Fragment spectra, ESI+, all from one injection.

{"Title": 1, "SelectedIonMz": 278.2493, "peaks": [[79.054,383,"C6H7+ (loss of C12H25NO)"],[81.035,85,"C5H5O+ (loss of C13H27N)"],[81.070,1000,"C6H9+ (loss of C12H23NO)"],[83.048,72,"C5H7O+ (loss of C13H25N)"],[86.094,144],[93.070,283,"C7H9+ (loss of C11H23NO)"],[95.086,628,"C7H11+ (loss of C11H21NO)"],[104.113,120],[105.044,94],[105.069,78,"C8H9+ (loss of C10H23NO)"],[107.086,150,"C8H11+ (loss of C10H21NO)"],[109.061,120],[109.101,189,"C8H13+ (loss of C10H19NO)"],[124.997,84],[131.086,97,"C10H11+ (loss of C8H21NO)"],[133.098,122],[149.132,142,"C11H17+ (loss of C7H15NO)"],[181.023,87],[184.076,141],[184.930,79],[201.931,128],[261.220,97,"C18H29O+ (loss of NH3)"]]}
Ion formula probably C18H32NO+. Estimated probability 0.71. Retention time: 3.6 min.

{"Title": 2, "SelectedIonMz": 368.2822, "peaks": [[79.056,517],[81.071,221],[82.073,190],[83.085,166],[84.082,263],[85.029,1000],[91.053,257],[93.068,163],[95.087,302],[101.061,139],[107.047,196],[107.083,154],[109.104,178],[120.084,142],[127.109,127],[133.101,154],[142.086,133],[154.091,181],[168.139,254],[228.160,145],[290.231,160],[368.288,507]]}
Fragments with one fitting formula: 101.061 C5H9O2+, 95.087 C7H11+, 85.029 C4H5O2+, 84.082 C5H10N+, 83.085 C6H11+, 81.071 C6H9+, 79.056 C6H7+. Often a marker: 84.082 (lysine or pipecolate immonium); isomers are possible. Candidate ion formulas, none certain: C21H38NO4+ 0.39. Retention time: 3.2 min.

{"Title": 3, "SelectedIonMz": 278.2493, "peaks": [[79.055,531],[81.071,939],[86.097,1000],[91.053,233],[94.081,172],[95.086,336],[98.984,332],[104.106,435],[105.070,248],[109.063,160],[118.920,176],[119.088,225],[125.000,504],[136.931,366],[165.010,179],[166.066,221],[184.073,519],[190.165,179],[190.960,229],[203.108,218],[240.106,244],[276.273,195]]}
Fragments with one fitting formula: 104.106 C5H14NO+, 86.097 C5H12N+, 81.071 C6H9+, 79.055 C6H7+. Often a marker: 104.106 (choline); isomers are possible. Candidate ion formulas, none certain: C18H32NO+ 0.37. Retention time: 3.6 min.

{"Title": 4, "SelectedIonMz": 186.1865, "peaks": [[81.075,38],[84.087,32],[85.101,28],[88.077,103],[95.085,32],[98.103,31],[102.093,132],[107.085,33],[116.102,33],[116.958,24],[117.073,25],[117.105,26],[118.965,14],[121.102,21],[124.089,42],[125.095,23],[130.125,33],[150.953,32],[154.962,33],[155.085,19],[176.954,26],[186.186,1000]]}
The ion is C11H24NO+. This scan alone may not settle the call. Retention time: 3.5 min.

{"Title": 5, "SelectedIonMz": 544.3427, "peaks": [[81.070,39],[86.097,514,"C5H12N+"],[91.055,47,"C7H7+"],[93.070,32],[98.984,97],[104.107,267,"C5H14NO+"],[125.000,470],[184.074,1000],[185.077,45],[361.273,49],[544.337,90,"C26H52NNaO7P+ precursor"]]}
Ion formula probably C26H52NNaO7P+. Likely class: Glycerophospholipids. Another ion of the same compound would help confirm this. Estimated probability 0.88. Retention time: 4.1 min.

{"Title": 6, "SelectedIonMz": 414.3241, "peaks": [[79.053,86,"C6H7+"],[81.069,116,"C6H9+"],[84.098,47],[85.029,1000,"C4H5O2+"],[86.031,52],[95.087,81,"C7H11+"],[105.068,36],[114.070,37],[115.054,50,"C9H7+"],[121.104,74],[123.056,59],[145.099,37],[154.124,34],[182.154,59,"C11H20NO+"],[193.193,71],[197.174,37],[210.186,49,"C13H24NO+"],[210.966,33],[257.007,32],[378.907,37],[412.315,50],[414.322,496,"C23H44NO5+ precursor"]]}
Ion formula probably C23H44NO5+. This scan alone may not settle the call. Estimated probability 0.86. Retention time: 3.3 min.

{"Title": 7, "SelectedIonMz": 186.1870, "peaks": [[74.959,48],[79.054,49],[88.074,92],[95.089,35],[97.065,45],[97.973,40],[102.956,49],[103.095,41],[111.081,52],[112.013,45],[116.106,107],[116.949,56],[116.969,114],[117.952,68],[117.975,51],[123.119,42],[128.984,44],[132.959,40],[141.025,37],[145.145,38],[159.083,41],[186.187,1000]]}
Ion formula probably C11H24NO+. This scan alone may not settle the call. Retention time: 3.5 min.

{"Title": 8, "SelectedIonMz": 298.2755, "peaks": [[79.014,93],[79.054,302,"C6H7+"],[81.070,805,"C6H9+"],[84.047,116],[86.060,116],[86.097,127],[91.054,461,"C7H7+"],[93.074,143],[95.086,1000,"C7H11+"],[105.069,291,"C8H9+ (loss of C10H27NO2)"],[107.087,343,"C8H11+ (loss of C10H25NO2)"],[109.102,152,"C8H13+ (loss of C10H23NO2)"],[116.992,102],[117.069,107,"C9H9+ (loss of C9H27NO2)"],[119.086,105,"C9H11+ (loss of C9H25NO2)"],[121.097,130],[133.103,134,"C10H13+ (loss of C8H23NO2)"],[140.113,89],[145.102,95,"C11H13+ (loss of C7H23NO2)"],[184.068,252],[245.226,282,"C18H29+ (loss of 2 H2O + NH3)"],[281.244,157]]}
C18H36NO2+; most likely C18H32O2 as [M+NH4]+. No structure assigned. Estimated probability 0.85. Retention time: 4.1 min.

{"Title": 9, "SelectedIonMz": 234.1634, "peaks": [[79.054,136,"C6H7+ (loss of C6H18ClNO)"],[81.069,230,"C6H9+ (loss of C6H16ClNO)"],[83.087,146,"C6H11+ (loss of C6H14ClNO)"],[86.096,152,"C5H12N+ (loss of C7H13ClO)"],[88.075,130,"C4H10NO+ (loss of C8H15Cl)"],[93.069,67,"C7H9+ (loss of C5H16ClNO)"],[95.086,63,"C7H11+ (loss of C5H14ClNO)"],[97.103,77,"C7H13+ (loss of C5H12ClNO)"],[100.076,89,"C5H10NO+ (loss of C7H15Cl)"],[111.080,132,"C7H11O+ (loss of C5H14ClN)"],[114.095,87],[125.960,63],[128.109,63],[135.082,81],[145.084,89],[163.152,69],[174.094,157],[181.159,134],[184.151,85],[193.011,83],[198.187,175,"C12H24NO+ (loss of HCl)"],[234.163,1000,"C12H25ClNO+ precursor"]]}
Tentatively 12-chlorododecanamide, NC(=O)CCCCCCCCCCCCl or a related isomer (C12H24ClNO, [M+H]+). This scan alone may not settle the call. Estimated probability 0.59. Retention time: 3.5 min.
Ranked candidates for C12H24ClNO [M+H]+: 12-chlorododecanamide, NC(=O)CCCCCCCCCCCCl, p=59% | other, p=41%

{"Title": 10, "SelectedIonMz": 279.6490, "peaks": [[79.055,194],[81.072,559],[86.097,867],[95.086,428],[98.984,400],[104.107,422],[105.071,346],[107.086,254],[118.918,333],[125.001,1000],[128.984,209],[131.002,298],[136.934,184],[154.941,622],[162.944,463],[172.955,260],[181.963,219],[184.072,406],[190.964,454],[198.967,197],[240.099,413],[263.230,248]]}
Fragments with one fitting formula: 79.055 C6H7+. Retention time: 3.7 min.

{"Title": 11, "SelectedIonMz": 518.2895, "peaks": [[79.055,783,"C6H7+"],[81.070,340,"C6H9+"],[91.054,769,"C7H7+"],[93.070,643,"C7H9+"],[95.086,211,"C7H11+"],[98.984,235,"H4O4P+"],[105.045,301],[105.072,449,"C8H9+"],[107.087,222,"C8H11+"],[117.069,512,"C9H9+"],[119.087,175,"C9H11+"],[129.069,321,"C10H9+"],[131.085,1000,"C10H11+"],[145.101,498,"C11H13+"],[159.118,246,"C12H15+"],[168.143,163],[184.073,219,"C5H15NO4P+"],[201.167,160],[267.215,241],[359.259,225,"C23H35O3+ (loss of C2H10NO5P)"],[360.255,216,"C22H34NO3+ (loss of C3H11O5P)"],[500.277,277,"C25H43NO7P+ (loss of H2O)"]]}
Ion formula probably C25H45NO8P+. Another ion of the same compound would help confirm this. Estimated probability 0.75. Retention time: 3.2 min.

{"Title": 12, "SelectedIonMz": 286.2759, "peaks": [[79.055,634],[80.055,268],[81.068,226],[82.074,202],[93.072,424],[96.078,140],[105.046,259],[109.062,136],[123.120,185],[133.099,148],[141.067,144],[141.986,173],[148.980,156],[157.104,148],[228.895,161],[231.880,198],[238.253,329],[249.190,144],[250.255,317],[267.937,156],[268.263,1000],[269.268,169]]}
C17H36NO2+; most likely C17H35NO2 as [M+H]+. No structure assigned. Much of the strong signal is not assigned to this ion. Retention time: 3.3 min.

{"Title": 13, "SelectedIonMz": 278.2490, "peaks": [[79.056,889,"C6H7+ (loss of C12H25NO)"],[81.070,1000,"C6H9+ (loss of C12H23NO)"],[86.097,311,"C5H12N+ (loss of C13H20O)"],[91.056,124],[93.069,729,"C7H9+ (loss of C11H23NO)"],[95.087,876,"C7H11+ (loss of C11H21NO)"],[102.092,246,"C5H12NO+ (loss of C13H20)"],[104.105,160,"C5H14NO+ (loss of C13H18)"],[105.046,203],[109.088,116],[117.071,137,"C9H9+ (loss of C9H23NO)"],[119.057,152],[119.086,149,"C9H11+ (loss of C9H21NO)"],[121.102,200,"C9H13+ (loss of C9H19NO)"],[125.001,139],[133.102,258,"C10H13+ (loss of C8H19NO)"],[136.934,167],[149.130,137],[154.124,132,"C9H16NO+ (loss of C9H16)"],[163.112,175,"C11H15O+ (loss of C7H17N)"],[177.162,195,"C13H21+ (loss of C5H11NO)"],[243.213,129,"C18H27+ (loss of H2O + NH3)"]]}
Ion formula probably C18H32NO+. Estimated probability 0.84. Retention time: 3.6 min.

{"Title": 14, "SelectedIonMz": 123.0562, "peaks": [[78.034,101,"C5H4N+ (loss of CH3NO)"],[80.050,745,"C5H6N+ (loss of HNCO)"],[96.046,49,"C5H6NO+ (loss of HCN)"],[123.055,1000,"C6H7N2O+ precursor"]]}
[M+H]+ of C6H6N2O, probably Nicotinamide, NC(=O)c1cccnc1. Likely class: Pyridines and derivatives. Estimated probability 0.89. Retention time: 3.8 min.
Ranked candidates for C6H6N2O [M+H]+: Nicotinamide, NC(=O)c1cccnc1, p=89% | other, p=11%

{"Title": 15, "SelectedIonMz": 280.2649, "peaks": [[79.054,440,"C6H7+"],[81.071,1000,"C6H9+ (loss of C12H25NO)"],[82.068,101],[83.086,127,"C6H11+ (loss of C12H23NO)"],[84.082,109,"C5H10N+ (loss of C13H24O)"],[92.060,114],[93.071,304,"C7H9+ (loss of C11H25NO)"],[95.085,408,"C7H11+ (loss of C11H23NO)"],[96.090,152],[97.104,139],[105.114,96],[107.090,167],[125.001,218],[131.002,104],[133.067,137],[133.102,139,"C10H13+ (loss of C8H21NO)"],[154.944,165],[163.952,99],[166.064,106],[172.957,160],[240.098,172],[257.109,124]]}
A weak lead: FA 18:2 amide, C18H33NO, [M+H]+. Estimated probability 0.55. Retention time: 3.8 min.

{"Title": 16, "SelectedIonMz": 256.2291, "peaks": [[77.041,118],[79.052,184],[80.067,115],[81.071,840,"C6H9+ (loss of C9H21NO2)"],[83.088,365],[84.045,142,"C4H6NO+ (loss of C11H24O)"],[91.054,295,"C7H7+ (loss of C8H23NO2)"],[93.070,122,"C7H9+ (loss of C8H21NO2)"],[95.057,128],[95.086,1000,"C7H11+ (loss of C8H19NO2)"],[97.064,149,"C6H9O+ (loss of C9H21NO)"],[99.082,132,"C6H11O+ (loss of C9H19NO)"],[104.985,135],[109.102,288,"C8H13+ (loss of C7H17NO2)"],[121.100,181,"C9H13+ (loss of C6H17NO2)"],[127.112,139,"C8H15O+ (loss of C7H15NO)"],[134.086,156],[143.038,111],[192.995,132],[201.021,128],[226.014,160],[238.222,132]]}
Ion formula probably C15H30NO2+. Estimated probability 0.84. Retention time: 3.5 min.

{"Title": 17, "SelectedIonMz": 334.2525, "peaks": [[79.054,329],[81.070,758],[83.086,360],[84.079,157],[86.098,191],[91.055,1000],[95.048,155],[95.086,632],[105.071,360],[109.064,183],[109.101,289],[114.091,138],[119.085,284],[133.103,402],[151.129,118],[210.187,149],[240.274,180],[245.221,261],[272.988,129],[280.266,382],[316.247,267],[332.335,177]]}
Fragments with one fitting formula: 86.098 C5H12N+, 83.086 C6H11+. Often a marker: 86.098 (leucine or isoleucine immonium); isomers are possible. Retention time: 4.0 min.

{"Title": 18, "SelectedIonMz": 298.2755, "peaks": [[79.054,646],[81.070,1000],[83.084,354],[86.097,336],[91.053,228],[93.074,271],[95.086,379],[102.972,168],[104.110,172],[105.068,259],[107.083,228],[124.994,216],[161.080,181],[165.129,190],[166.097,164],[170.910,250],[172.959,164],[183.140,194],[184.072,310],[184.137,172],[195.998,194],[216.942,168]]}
Fragments with one fitting formula: 86.097 C5H12N+, 83.084 C6H11+. Candidate ion formulas, none certain: C18H36NO2+ 0.34. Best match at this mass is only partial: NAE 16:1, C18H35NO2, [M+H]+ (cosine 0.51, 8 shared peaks). Retention time: 4.0 min.

{"Title": 19, "SelectedIonMz": 526.2964, "peaks": [[79.055,155,"C6H7+"],[81.070,51,"C6H9+"],[86.097,489,"C5H12N+"],[87.101,131],[91.054,111,"C7H7+"],[98.984,147,"H4O4P+"],[102.092,43,"C5H12NO+"],[104.107,118,"C5H14NO+"],[105.071,67,"C8H9+"],[119.085,63,"C9H11+"],[125.000,468,"C2H6O4P+"],[126.001,42],[127.005,45],[131.086,36],[184.074,1000,"C5H15NO4P+"],[185.077,234],[186.077,70],[385.273,78,"C25H37O3+ (loss of C2H8NO4P)"],[386.273,32],[387.289,58,"C25H39O3+ (loss of C2H6NO4P)"],[523.357,75],[526.290,43,"C27H45NO7P+ precursor"]]}
Ion formula probably C27H45NO7P+. Estimated probability 0.52. Retention time: 3.9 min.

{"Title": 20, "SelectedIonMz": 452.2794, "peaks": [[79.054,273,"C6H7+"],[81.070,579,"C6H9+"],[83.087,229,"C6H11+"],[86.098,266,"C5H12N+"],[95.084,163],[98.986,342],[104.108,202,"C5H14NO+"],[107.087,145,"C8H11+"],[108.052,133],[119.085,138,"C9H11+"],[184.077,153,"C12H10NO+"],[210.188,133],[218.131,126],[227.209,138],[275.185,143],[280.261,288,"C18H34NO+ (loss of C3H9O6P)"],[311.261,1000,"C19H35O3+ (loss of C2H8NO4P)"],[312.263,269],[376.259,333,"C19H39NO4P+ (loss of C2H4O3)"],[377.267,170],[377.282,170,"C20H42O4P+ (loss of CHNO3)"],[449.374,130]]}
Ion formula probably C21H43NO7P+. Estimated probability 0.58. Retention time: 3.6 min.

{"Title": 21, "SelectedIonMz": 172.1709, "peaks": [[81.070,28,"C6H9+ (loss of C4H13NO)"],[82.074,27],[84.043,32],[85.104,34],[88.076,458,"C4H10NO+ (loss of C6H12)"],[95.010,28],[95.086,31,"C7H11+ (loss of C3H11NO)"],[100.013,41],[102.089,105],[105.946,31],[116.108,33,"C6H14NO+ (loss of C4H8)"],[116.973,44],[119.088,29],[129.979,30],[130.120,33],[149.027,44],[155.059,28],[155.998,25],[156.989,28],[166.950,22],[170.151,38],[172.171,1000,"C10H22NO+ precursor"]]}
C10H22NO+; most likely C10H21NO as [M+H]+. No structure assigned. Estimated probability 0.81. Retention time: 3.2 min.
Ranked candidates for C10H21NO [M+H]+: Decanamide, CCCCCCCCCC(N)=O, p=35% | other, p=65%

{"Title": 22, "SelectedIonMz": 123.0562, "peaks": [[78.035,206,"C5H4N+ (loss of CH3NO)"],[80.049,473,"C5H6N+ (loss of HNCO)"],[84.058,18],[96.044,103,"C5H6NO+ (loss of HCN)"],[106.029,48,"C6H4NO+ (loss of NH3)"],[123.056,1000,"C6H7N2O+ precursor"]]}
[M+H]+ of C6H6N2O, probably Nicotinamide, NC(=O)c1cccnc1. Likely class: Pyridines and derivatives. Estimated probability 0.90. Retention time: 3.9 min.
Ranked candidates for C6H6N2O [M+H]+: Nicotinamide, NC(=O)c1cccnc1, p=90% | other, p=10%

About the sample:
Species: Mus musculus
Acquired on: maXis
Study design: Mice were infected with Leishmania major in the footpad, and infected and uninfected footpad tissue was collected to profile host metabolite changes in cutaneous leishmaniasis. Tissue was extracted with aqueous and organic solvents and analysed by untargeted LC-MS/MS.
Run details: material: footpad tissue
Study: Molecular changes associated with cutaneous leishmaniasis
